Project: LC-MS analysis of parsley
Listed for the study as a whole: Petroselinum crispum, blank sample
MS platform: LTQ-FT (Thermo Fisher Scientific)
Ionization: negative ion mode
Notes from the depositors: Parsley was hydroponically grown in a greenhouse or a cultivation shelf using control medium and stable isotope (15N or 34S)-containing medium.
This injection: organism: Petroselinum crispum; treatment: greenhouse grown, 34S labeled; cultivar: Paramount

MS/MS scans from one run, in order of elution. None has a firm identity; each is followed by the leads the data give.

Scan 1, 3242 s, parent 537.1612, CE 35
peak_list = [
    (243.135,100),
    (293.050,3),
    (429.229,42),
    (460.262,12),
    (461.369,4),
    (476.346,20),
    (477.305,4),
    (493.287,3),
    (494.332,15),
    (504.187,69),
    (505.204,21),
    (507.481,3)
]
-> Tentative composition C25H29O13-. This scan alone may not settle the call. Some main peaks are unassigned, so the spectrum may be mixed.

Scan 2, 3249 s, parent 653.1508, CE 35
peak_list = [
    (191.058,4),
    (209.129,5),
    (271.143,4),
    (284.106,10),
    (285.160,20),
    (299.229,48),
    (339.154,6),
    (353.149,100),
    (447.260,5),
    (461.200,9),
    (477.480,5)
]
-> Likely formula C32H29F3N4O4S2 ([M-H]-, ion C32H28F3N4O4S2-).

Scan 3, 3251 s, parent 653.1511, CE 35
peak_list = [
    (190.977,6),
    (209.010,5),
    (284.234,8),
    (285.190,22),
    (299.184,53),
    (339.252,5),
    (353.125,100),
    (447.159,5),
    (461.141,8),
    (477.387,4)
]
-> Tentative composition C32H28F3N4O4S2-. This scan alone may not settle the call.

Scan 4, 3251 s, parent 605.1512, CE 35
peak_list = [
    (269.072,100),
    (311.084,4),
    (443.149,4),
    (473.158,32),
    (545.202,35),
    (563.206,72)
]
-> Tentative composition C28H29O15-. This scan alone may not settle the call. Some main peaks are unassigned, so the spectrum may be mixed.

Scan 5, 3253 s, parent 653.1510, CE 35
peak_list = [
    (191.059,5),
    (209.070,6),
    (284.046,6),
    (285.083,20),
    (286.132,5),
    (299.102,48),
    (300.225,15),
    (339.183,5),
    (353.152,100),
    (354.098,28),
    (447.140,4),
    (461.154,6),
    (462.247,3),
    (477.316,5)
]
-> Tentative composition C32H28F3N4O4S2-. This scan alone may not settle the call.
Peak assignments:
209.070: C5H13N4O3S-
Candidates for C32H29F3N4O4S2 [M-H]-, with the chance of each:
CCCCc1nn(-c2ccccc2C(F)(F)F)c(=O)n1Cc1ccc(-c2ccccc2S(=O)(=O)NC(=O)c2sccc2C)cc1, p=0.11
CCCCc1nn(-c2ccccc2C(F)(F)F)c(=O)n1Cc1ccc(-c2ccccc2S(=O)(=O)NC(=O)c2ccc(C)s2)cc1, p=0.08
something else, p=0.81

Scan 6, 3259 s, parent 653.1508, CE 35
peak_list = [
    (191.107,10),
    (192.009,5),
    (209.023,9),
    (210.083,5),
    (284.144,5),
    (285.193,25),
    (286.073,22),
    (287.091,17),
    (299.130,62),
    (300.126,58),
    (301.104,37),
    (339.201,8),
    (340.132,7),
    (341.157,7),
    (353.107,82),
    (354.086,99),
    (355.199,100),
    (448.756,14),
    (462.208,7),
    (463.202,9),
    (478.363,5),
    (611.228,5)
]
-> Tentative composition C32H28F3N4O4S2-. This scan alone may not settle the call.
Peak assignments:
191.107: C12H15O2-
463.202: C28H26F3N2O-
Candidates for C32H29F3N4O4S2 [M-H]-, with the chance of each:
CCCCc1nn(-c2ccccc2C(F)(F)F)c(=O)n1Cc1ccc(-c2ccccc2S(=O)(=O)NC(=O)c2sccc2C)cc1, p=0.19
CCCCc1nn(-c2ccccc2C(F)(F)F)c(=O)n1Cc1ccc(-c2ccccc2S(=O)(=O)NC(=O)c2ccc(C)s2)cc1, p=0.06
something else, p=0.75

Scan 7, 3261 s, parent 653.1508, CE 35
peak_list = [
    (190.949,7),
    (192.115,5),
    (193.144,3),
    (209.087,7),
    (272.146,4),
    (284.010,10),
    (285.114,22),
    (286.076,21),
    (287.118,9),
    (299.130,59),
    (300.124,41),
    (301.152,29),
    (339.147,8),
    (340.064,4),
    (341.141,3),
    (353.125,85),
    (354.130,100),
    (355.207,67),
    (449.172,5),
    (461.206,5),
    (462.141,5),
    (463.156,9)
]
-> Tentative composition C32H28F3N4O4S2-. This scan alone may not settle the call.
Peak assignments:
461.206: C28H27F2N2O2-
462.141: C29H18F2N3O-
Candidates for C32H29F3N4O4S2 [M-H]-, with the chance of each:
CCCCc1nn(-c2ccccc2C(F)(F)F)c(=O)n1Cc1ccc(-c2ccccc2S(=O)(=O)NC(=O)c2sccc2C)cc1, p=0.19
CCCCc1nn(-c2ccccc2C(F)(F)F)c(=O)n1Cc1ccc(-c2ccccc2S(=O)(=O)NC(=O)c2ccc(C)s2)cc1, p=0.06
something else, p=0.75

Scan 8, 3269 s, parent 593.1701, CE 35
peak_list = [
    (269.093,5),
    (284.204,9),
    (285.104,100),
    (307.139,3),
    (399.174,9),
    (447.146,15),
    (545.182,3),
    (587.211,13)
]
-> Ranked ion formulas (unconfirmed): C35H27F2N2O3S- 0.30. The spectrum may be mixed.

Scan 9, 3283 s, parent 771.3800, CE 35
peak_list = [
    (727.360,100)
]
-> Tentative composition C38H59O16-. This scan alone may not settle the call.

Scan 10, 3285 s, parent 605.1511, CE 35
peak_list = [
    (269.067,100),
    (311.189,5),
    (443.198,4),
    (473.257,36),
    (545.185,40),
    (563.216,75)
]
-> Tentative composition C28H29O15-. Some main peaks are unassigned, so the spectrum may be mixed.

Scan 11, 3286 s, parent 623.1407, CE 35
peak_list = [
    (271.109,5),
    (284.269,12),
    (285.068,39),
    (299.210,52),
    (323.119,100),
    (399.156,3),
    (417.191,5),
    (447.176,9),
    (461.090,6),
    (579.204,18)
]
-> Tentative composition C31H27O14-. This scan alone may not settle the call. Some main peaks are unassigned, so the spectrum may be mixed.

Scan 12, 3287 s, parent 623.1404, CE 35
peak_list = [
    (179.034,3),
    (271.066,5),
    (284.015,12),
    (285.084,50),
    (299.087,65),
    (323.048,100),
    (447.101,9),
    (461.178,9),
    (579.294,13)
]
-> Tentative composition C31H27O14-.
Peak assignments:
271.066: C8H15O10-
323.048: C7H15O14-

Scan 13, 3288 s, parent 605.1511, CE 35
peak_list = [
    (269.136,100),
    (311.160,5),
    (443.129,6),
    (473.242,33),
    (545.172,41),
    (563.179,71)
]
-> Tentative composition C28H29O15-. This scan alone may not settle the call. Some main peaks are unassigned, so the spectrum may be mixed.

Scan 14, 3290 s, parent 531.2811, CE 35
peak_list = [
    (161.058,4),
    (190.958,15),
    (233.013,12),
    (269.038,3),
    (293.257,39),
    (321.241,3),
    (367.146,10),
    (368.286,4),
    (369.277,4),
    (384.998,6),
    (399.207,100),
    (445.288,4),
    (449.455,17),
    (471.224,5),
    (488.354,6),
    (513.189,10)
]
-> Tentative composition C26H43O11-. Another ion of the same compound would help confirm this. Some main peaks are unassigned, so the spectrum may be mixed.

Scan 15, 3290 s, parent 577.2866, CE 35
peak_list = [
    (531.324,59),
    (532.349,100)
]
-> The ion is C27H45O13-. This scan alone may not settle the call. Some main peaks are unassigned, so the spectrum may be mixed.

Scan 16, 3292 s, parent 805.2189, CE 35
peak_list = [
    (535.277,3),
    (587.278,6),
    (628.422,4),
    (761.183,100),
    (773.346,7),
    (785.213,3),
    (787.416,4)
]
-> Tentative composition C37H41O20-. This scan alone may not settle the call. Some main peaks are unassigned, so the spectrum may be mixed.

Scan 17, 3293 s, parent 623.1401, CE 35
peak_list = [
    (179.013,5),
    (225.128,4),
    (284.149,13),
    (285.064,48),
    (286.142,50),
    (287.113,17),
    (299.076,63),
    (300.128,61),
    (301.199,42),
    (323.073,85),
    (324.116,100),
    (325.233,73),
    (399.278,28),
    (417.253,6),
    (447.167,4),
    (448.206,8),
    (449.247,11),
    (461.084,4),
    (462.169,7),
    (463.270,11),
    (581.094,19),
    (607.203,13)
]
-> Tentative composition C31H27O14-.

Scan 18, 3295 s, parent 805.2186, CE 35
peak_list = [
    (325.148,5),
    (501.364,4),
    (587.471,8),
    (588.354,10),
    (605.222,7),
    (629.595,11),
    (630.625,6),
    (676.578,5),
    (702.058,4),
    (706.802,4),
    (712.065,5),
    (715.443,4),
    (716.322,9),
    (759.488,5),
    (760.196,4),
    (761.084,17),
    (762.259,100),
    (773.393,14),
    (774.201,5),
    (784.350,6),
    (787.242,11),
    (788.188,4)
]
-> Tentative composition C37H41O20-. This scan alone may not settle the call. Some main peaks are unassigned, so the spectrum may be mixed.

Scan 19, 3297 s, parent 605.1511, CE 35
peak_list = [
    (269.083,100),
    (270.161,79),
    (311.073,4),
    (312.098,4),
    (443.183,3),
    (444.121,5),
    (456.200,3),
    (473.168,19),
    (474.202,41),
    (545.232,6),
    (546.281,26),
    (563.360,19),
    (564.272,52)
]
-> Tentative composition C28H29O15-. This scan alone may not settle the call.

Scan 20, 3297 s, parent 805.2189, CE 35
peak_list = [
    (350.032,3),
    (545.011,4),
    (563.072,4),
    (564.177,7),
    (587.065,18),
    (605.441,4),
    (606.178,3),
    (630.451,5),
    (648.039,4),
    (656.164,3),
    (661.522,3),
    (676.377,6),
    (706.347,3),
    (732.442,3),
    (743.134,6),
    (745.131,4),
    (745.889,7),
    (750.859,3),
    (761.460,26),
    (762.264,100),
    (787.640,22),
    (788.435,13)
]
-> Tentative composition C37H41O20-. This scan alone may not settle the call. Some main peaks are unassigned, so the spectrum may be mixed.

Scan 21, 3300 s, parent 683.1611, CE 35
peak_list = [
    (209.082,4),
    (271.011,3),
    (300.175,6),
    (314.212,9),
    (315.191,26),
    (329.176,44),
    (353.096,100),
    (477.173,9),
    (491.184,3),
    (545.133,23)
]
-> Tentative composition C33H31O16-. This scan alone may not settle the call.
Peak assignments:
209.082: C11H13O4-

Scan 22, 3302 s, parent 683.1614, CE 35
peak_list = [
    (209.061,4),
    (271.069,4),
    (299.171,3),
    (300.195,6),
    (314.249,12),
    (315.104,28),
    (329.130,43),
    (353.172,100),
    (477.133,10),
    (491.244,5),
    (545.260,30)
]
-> Tentative composition C33H31O16-. This scan alone may not settle the call. Some main peaks are unassigned, so the spectrum may be mixed.
